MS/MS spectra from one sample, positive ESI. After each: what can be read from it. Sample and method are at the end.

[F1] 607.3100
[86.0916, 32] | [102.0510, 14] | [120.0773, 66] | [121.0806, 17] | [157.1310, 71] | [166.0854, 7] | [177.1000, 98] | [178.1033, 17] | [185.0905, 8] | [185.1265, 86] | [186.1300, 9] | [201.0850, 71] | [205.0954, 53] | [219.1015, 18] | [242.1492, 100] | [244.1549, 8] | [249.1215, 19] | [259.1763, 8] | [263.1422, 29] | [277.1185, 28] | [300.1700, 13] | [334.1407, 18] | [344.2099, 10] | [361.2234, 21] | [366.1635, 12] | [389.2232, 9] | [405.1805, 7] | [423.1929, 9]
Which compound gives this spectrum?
Likely formula C28H42N6O9 ([M+H]+, ion C28H43N6O9+). (p = 0.80). Elutes at 3.9 min.
Candidates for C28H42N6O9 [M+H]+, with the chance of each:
  CC(C)CC(NC(=O)C(C)N)C(=O)NCC(=O)NC(Cc1ccccc1)C(=O)NC(CCC(=O)O)C(=O)NC(C)C(=O)O (in silico): 11%
  other: 89%
Fragment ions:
  120.0773: C3H10N3O2+
  166.0854: C9H12NO2+
  201.0850: C6H11N5O3+•
  219.1015: C13H15O3+
  242.1492: C11H20N3O3+
  259.1763: C11H23N4O3+
  263.1422: C19H19O+
  300.1700: C17H22N3O2+
  334.1407: C16H20N3O5+
  344.2099: C18H26N5O2+

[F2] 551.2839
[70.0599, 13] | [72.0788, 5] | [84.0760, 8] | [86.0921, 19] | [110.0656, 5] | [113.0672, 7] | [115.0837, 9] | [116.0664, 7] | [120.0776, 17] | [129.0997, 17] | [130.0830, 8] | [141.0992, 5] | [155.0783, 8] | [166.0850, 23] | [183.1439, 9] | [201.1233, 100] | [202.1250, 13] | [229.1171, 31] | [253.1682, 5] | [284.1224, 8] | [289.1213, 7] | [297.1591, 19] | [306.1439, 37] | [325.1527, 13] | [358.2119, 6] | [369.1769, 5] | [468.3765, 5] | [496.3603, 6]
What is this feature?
Likely formula C25H38N6O8 ([M+H]+, ion C25H39N6O8+). (p = 0.77). Elutes at 4.0 min.
Fragment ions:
  201.1233: C9H17N2O3+
  229.1171: C10H17N2O4+
  253.1682: C17H21N2+
  297.1591: C18H21N2O2+
  306.1439: C15H20N3O4+
  358.2119: C20H28N3O3+
  369.1769: C16H25N4O6+

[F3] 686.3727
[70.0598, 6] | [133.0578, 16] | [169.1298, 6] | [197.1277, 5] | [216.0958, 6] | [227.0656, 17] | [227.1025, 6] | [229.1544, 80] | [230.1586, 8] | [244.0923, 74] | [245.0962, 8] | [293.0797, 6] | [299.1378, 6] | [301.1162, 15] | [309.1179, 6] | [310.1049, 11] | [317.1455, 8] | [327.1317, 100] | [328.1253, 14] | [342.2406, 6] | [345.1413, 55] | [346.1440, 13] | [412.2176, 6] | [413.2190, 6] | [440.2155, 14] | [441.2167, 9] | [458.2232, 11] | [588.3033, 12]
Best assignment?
Likely formula C30H51N7O11 ([M+H]+, ion C30H52N7O11+). (p = 0.79). Elutes at 4.0 min.
Fragment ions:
  197.1277: C10H17N2O2+
  229.1544: C11H21N2O3+
  299.1378: C17H19N2O3+
  441.2167: C16H33N4O10+
  588.3033: C29H42N5O8+ (loss of CH10N2O3)

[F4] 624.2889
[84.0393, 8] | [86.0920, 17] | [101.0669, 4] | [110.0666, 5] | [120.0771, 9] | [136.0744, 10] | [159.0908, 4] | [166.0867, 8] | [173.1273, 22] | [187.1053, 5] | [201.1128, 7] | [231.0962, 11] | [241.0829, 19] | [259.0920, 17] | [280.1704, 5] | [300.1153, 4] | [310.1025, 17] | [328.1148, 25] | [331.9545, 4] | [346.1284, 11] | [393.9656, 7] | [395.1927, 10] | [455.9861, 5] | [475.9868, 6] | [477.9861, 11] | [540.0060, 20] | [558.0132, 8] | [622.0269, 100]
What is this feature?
Likely formula C28H41N5O11 ([M+H]+, ion C28H42N5O11+). Elutes at 4.0 min.

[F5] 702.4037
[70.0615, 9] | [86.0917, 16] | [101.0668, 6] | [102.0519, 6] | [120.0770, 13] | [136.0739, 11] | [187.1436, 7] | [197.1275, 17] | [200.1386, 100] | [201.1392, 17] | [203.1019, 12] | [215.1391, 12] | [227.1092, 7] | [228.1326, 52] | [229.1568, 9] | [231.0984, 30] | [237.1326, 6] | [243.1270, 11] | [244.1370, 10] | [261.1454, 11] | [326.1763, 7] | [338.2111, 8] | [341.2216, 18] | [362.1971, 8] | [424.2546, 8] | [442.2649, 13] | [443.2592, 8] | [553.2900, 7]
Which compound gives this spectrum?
Likely formula C31H55N7O11 ([M+H]+, ion C31H56N7O11+). Class: Carboxylic acids and derivatives. (p = 0.88). Elutes at 4.3 min.
Fragment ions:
  120.0770: C3H10N3O2+
  187.1436: C9H19N2O2+
  197.1275: C10H17N2O2+
  200.1386: C9H18N3O2+
  203.1019: C8H15N2O4+
  215.1391: C10H19N2O3+
  341.2216: C21H29N2O2+

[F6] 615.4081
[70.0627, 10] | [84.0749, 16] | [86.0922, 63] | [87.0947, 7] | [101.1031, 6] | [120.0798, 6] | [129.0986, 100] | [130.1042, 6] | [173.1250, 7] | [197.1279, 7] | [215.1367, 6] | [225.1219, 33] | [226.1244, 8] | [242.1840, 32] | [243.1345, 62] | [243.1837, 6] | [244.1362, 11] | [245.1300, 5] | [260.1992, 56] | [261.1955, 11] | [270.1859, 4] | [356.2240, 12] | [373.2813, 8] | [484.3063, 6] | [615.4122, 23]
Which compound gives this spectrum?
Likely formula C29H54N6O8 ([M+H]+, ion C29H55N6O8+). Class: Carboxylic acids and derivatives. (p = 0.94). Elutes at 4.6 min.
Fragment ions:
  120.0798: C8H10N+
  197.1279: C10H17N2O2+
  243.1837: C16H23N2+
  245.1300: C14H17N2O2+
  261.1955: C16H25N2O+
  270.1859: C18H24NO+
  373.2813: C18H37N4O4+
  615.4122: C29H55N6O8+ precursor

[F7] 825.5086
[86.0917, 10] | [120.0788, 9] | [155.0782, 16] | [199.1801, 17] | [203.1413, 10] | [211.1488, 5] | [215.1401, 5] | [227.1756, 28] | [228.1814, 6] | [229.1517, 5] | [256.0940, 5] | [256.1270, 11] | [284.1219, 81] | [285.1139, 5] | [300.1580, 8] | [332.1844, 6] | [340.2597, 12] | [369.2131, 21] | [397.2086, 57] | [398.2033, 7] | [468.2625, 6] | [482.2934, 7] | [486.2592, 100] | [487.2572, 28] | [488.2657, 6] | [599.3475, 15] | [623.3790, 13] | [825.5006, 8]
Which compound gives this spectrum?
Ion formula probably C39H69N8O11+. (p = 0.76). Elutes at 4.7 min.
Fragment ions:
  199.1801: C11H23N2O+
  211.1488: C16H19+
  215.1401: C10H19N2O3+
  227.1756: C12H23N2O2+
  340.2597: C18H34N3O3+
  825.5006: C39H69N8O11+ precursor

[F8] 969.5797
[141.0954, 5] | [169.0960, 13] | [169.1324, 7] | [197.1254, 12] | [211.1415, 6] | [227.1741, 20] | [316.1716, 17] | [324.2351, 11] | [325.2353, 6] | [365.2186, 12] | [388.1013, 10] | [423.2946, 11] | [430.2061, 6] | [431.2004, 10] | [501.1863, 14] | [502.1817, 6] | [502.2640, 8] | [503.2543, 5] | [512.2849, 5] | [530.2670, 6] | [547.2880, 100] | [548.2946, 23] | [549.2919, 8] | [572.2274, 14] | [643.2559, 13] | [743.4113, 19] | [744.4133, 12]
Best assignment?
Ion formula probably C48H77N10O11+. (p = 0.65). Elutes at 5.0 min.
Fragment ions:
  169.0960: C8H13N2O2+
  324.2351: C11H30N7O4+

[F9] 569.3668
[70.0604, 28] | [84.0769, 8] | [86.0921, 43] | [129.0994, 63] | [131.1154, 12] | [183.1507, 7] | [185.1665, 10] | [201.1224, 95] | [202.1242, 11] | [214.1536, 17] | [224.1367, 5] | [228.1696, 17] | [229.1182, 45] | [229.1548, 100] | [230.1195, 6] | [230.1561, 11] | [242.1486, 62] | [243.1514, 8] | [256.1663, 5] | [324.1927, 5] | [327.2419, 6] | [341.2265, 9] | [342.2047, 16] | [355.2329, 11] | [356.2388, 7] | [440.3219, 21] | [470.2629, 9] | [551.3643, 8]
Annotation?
Likely formula C27H48N6O7 ([M+H]+, ion C27H49N6O7+). (p = 0.70). Elutes at 5.3 min.
Fragment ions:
  201.1224: C9H17N2O3+
  228.1696: C11H22N3O2+
  229.1548: C11H21N2O3+
  242.1486: C11H20N3O3+
  256.1663: C12H22N3O3+
  324.1927: C16H26N3O4+
  327.2419: C21H31N2O+
  341.2265: C14H33N2O7+
  342.2047: C16H28N3O5+
  355.2329: C17H31N4O4+
  356.2388: C14H34N3O7+
  440.3219: C22H42N5O4+

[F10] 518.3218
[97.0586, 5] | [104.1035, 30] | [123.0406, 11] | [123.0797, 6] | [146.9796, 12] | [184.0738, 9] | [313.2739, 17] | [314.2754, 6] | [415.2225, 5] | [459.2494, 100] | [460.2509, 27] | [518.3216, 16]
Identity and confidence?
Likely the lipid LPC 16:0 (C24H50NO7P, [M+Na]+). (p = 0.85). Elutes at 7.7 min.
Fragment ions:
  123.0406: C5H8NaO2+
  123.0797: C8H11O+
  313.2739: C19H37O3+
  415.2225: C19H37NaO6P+
  459.2494: C21H41NaO7P+ (loss of C3H9N)
  518.3216: C24H50NNaO7P+ precursor

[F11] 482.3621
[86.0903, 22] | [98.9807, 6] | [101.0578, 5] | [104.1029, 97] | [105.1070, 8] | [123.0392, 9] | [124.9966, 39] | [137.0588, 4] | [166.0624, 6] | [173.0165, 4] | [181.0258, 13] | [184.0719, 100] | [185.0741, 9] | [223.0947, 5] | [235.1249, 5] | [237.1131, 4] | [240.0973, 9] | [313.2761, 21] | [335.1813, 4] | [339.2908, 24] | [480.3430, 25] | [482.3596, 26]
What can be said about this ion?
Likely formula C24H52NO6P ([M+H]+, ion C24H53NO6P+). Elutes at 8.0 min.

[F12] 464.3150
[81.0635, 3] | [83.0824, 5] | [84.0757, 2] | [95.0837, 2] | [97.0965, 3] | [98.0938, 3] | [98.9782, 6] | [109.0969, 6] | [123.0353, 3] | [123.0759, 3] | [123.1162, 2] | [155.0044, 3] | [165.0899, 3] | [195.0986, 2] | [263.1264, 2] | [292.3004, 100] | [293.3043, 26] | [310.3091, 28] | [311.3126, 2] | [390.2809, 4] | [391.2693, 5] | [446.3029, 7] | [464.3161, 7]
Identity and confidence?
Likely the lipid LPE O-18:2 (C23H46NO6P, [M+H]+). (p = 0.89). Elutes at 8.1 min.
Fragment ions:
  292.3004: C20H38N+
  310.3091: C20H40NO+
  446.3029: C23H45NO5P+ (loss of H2O)
  464.3161: C23H47NO6P+ precursor

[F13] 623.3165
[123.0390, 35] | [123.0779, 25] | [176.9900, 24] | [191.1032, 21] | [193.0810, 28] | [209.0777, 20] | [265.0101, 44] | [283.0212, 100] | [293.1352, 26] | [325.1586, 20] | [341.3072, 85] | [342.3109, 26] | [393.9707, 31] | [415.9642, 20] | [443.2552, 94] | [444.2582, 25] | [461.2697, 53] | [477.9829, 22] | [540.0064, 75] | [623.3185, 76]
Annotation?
A weak lead: LPI 18:0, C27H53O12P, [M+Na]+. A better scan would help confirm this. (p = 0.67). Elutes at 8.4 min.
Fragment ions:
  123.0779: C6H12NaO+
  191.1032: C10H16NaO2+
  209.0777: C9H14NaO4+
  325.1586: C24H21O+
  341.3072: C21H41O3+
  443.2552: C21H41NaO6P+
  461.2697: C21H42NaO9+
  623.3185: C27H53NaO12P+ precursor

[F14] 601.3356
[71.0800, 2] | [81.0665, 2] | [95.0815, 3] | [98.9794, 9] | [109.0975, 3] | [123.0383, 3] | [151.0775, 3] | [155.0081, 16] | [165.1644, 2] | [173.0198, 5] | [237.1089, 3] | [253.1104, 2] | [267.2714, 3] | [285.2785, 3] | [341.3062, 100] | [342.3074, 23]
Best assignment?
A weak lead: LPI 18:0, C27H53O12P, [M+H]+. This ion alone may not settle the call. (p = 0.64). Elutes at 8.4 min.
Fragment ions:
  173.0198: C3H10O6P+
  341.3062: C21H41O3+

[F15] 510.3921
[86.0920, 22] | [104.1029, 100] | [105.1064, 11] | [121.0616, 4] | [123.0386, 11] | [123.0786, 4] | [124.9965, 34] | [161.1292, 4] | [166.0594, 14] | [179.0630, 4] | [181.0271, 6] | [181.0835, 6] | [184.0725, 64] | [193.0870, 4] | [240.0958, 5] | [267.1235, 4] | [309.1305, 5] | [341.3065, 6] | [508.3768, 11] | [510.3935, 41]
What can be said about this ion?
Composition C26H57NO6P+; not identified further. A better scan would help confirm this. Elutes at 8.7 min.

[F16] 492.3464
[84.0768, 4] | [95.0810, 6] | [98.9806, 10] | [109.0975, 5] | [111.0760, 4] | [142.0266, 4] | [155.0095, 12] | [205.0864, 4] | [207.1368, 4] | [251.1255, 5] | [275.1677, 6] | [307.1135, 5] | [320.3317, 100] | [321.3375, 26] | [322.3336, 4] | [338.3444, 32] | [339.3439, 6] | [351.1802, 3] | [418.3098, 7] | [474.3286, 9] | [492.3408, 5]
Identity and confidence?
Likely the lipid LPE O-20:2 (C25H50NO6P, [M+H]+). (p = 0.87). Elutes at 8.8 min.
Fragment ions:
  142.0266: C2H9NO4P+
  155.0095: C3H8O5P+
  205.0864: C12H13O3+
  320.3317: C22H42N+
  418.3098: C22H45NO4P+ (loss of C3H6O2)
  492.3408: C25H51NO6P+ precursor

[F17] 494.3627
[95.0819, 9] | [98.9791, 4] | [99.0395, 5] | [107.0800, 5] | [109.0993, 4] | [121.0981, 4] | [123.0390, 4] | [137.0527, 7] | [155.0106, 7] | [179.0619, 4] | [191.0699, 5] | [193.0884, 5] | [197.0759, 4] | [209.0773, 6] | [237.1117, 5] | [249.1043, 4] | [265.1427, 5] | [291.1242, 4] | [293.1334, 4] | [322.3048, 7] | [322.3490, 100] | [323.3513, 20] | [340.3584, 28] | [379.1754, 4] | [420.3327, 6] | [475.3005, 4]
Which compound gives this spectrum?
Likely the lipid LPE O-20:1 (C25H52NO6P, [M+H]+). (p = 0.89). Elutes at 9.5 min.
Fragment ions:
  155.0106: C3H8O5P+
  191.0699: C11H11O3+
  322.3490: C22H44N+
  340.3584: C22H46NO+

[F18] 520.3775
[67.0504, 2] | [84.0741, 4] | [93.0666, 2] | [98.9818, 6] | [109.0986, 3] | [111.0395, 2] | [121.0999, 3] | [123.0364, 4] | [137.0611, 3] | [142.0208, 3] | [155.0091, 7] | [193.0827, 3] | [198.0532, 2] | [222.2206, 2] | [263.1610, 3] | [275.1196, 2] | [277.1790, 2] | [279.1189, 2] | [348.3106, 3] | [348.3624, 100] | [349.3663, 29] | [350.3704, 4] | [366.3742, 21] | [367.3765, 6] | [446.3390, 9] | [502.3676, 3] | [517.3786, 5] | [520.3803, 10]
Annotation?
Likely the lipid LPE O-22:2 (C27H54NO6P, [M+H]+). (p = 0.86). Elutes at 9.6 min.
Fragment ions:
  155.0091: C3H8O5P+
  348.3624: C24H46N+
  366.3742: C24H48NO+
  446.3390: C24H49NO4P+ (loss of C3H6O2)
  520.3803: C27H55NO6P+ precursor

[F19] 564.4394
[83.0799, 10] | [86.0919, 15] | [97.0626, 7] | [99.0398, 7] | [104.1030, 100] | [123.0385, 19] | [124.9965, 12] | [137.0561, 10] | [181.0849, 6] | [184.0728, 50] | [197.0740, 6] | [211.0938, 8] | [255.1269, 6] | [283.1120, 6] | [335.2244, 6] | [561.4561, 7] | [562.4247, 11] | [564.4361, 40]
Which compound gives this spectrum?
Composition C30H63NO6P+; not identified further. A better scan would help confirm this. Much of the strong signal is not assigned to this ion. Elutes at 9.7 min.

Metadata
Species: Homo sapiens
Acquired on: maXis
Run details: extract: ethyl acetate and methanol; clinical group: cystic fibrosis; method: Bruker maXis Impact II, C18 reversed-phase LC-MS/MS; material: sputum
Title: Longitudinal CF Sputum Samples
